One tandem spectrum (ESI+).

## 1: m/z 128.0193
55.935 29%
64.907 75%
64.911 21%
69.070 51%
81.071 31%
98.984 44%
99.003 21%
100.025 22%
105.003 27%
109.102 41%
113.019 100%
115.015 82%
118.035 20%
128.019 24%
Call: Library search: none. Formula: undetermined. Neutral losses: CO to 100.025. RT = 809 s

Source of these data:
Species: Pavona decussata
Instrument: ThermoTM Q-ExactiveTM mass spectrometer
Preparation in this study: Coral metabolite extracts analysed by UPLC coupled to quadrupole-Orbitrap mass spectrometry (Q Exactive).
Study design: Thermal stress bleaching of the coral Pavona decussata was modelled by heating aquarium water from 26 C to 35 C. Metabolite extracts were compared between groups by LC-MS.
Sample metadata: material: coral
Project: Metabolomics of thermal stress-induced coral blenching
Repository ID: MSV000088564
